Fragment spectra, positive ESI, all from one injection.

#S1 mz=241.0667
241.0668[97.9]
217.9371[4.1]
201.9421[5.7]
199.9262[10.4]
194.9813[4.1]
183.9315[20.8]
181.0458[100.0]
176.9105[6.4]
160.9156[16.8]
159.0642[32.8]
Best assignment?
[M+Na]+ of C9H14O6; a weak lead is triacetin, CC(=O)OCC(COC(C)=O)OC(C)=O or something close to it. This scan alone may not settle the call. Retention time: 285 s.
Candidates for C9H14O6 [M+Na]+, with the chance of each: 0.27 triacetin, CC(=O)OCC(COC(C)=O)OC(C)=O; 0.03 dimethyl 3-acetyloxypentanedioate, COC(=O)CC(CC(=O)OC)OC(C)=O; 0.70 none of these
Assigned peaks: 159.0642 C7H11O4+; 181.0458 C7H10NaO4+; 241.0668 precursor

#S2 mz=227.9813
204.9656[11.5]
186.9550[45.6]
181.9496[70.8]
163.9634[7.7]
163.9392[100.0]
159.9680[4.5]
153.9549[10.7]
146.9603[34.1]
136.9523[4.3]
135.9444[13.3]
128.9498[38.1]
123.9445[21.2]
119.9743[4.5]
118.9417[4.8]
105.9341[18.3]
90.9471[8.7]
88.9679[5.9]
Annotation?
Reads as inorganic or metal-containing ion. Retention time: 286 s.

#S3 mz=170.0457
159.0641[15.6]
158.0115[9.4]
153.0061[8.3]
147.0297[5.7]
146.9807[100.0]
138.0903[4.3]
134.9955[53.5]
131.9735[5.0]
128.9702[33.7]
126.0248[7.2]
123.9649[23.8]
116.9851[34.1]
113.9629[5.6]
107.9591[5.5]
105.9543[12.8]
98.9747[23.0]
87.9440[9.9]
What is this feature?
Reads as calcium adduct ion (CaC4H13NO2Na+). Retention time: 286 s.

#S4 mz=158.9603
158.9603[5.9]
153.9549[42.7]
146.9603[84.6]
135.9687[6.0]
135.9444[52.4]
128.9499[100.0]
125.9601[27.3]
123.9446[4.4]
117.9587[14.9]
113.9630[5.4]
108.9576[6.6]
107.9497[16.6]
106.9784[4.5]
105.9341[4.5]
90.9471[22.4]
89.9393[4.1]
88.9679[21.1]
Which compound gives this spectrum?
Reads as inorganic or metal-containing ion. Retention time: 288 s.

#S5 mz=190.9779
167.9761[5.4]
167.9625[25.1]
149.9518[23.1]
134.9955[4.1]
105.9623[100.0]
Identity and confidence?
Reads as inorganic or metal-containing ion. Retention time: 288 s.

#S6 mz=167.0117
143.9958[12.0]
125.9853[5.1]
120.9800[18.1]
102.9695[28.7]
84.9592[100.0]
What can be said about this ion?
Reads as inorganic or metal-containing ion. Retention time: 289 s.

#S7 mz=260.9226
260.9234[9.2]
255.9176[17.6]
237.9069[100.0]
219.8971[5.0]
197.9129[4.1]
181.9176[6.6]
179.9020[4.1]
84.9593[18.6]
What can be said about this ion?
Reads as inorganic or metal-containing ion. Retention time: 289 s.

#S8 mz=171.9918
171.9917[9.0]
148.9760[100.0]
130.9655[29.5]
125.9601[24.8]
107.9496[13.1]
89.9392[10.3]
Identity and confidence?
Reads as inorganic or metal-containing ion. Retention time: 292 s.

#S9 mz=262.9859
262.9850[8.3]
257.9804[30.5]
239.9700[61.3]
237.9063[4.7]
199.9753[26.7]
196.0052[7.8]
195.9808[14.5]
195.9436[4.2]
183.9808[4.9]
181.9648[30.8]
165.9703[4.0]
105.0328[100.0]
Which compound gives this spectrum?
Reads as inorganic or metal-containing ion. Retention time: 294 s.

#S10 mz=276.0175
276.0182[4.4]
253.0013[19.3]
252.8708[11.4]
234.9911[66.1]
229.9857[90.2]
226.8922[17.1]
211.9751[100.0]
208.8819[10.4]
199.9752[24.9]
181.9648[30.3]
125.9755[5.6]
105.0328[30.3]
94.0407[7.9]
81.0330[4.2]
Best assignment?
Reads as inorganic or metal-containing ion. Retention time: 294 s.

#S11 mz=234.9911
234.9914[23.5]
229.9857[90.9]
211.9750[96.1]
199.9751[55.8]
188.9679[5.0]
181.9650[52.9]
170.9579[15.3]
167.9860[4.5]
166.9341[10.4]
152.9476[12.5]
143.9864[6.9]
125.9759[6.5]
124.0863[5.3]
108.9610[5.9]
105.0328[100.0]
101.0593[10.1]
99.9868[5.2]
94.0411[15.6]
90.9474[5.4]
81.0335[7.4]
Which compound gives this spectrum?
Reads as inorganic or metal-containing ion. Retention time: 296 s.

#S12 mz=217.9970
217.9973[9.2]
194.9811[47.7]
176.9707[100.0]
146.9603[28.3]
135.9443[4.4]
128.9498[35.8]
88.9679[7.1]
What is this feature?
Reads as inorganic or metal-containing ion. Retention time: 300 s.

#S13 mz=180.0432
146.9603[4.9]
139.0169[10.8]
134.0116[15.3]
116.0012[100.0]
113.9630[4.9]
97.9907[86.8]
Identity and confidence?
Reads as calcium adduct ion (CaC6H10N3O+). Retention time: 303 s.

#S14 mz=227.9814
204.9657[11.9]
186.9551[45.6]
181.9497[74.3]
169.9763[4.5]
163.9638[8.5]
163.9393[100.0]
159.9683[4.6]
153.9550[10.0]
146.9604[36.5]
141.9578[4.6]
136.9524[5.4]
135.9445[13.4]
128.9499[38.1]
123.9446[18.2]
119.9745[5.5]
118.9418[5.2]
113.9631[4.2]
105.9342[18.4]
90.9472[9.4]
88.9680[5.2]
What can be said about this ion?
Reads as inorganic or metal-containing ion. Retention time: 308 s.

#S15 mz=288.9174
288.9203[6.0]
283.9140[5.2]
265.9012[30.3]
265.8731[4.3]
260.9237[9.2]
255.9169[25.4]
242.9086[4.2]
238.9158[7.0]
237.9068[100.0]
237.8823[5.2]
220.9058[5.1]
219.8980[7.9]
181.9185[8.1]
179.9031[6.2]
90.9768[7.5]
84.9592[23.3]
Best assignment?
Reads as inorganic or metal-containing ion. Retention time: 310 s.

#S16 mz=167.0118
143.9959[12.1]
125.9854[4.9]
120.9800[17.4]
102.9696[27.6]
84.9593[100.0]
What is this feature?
Reads as inorganic or metal-containing ion. Retention time: 311 s.

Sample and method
Mass spectrometer: Q Exactive
Sample metadata: run type: blank
Project: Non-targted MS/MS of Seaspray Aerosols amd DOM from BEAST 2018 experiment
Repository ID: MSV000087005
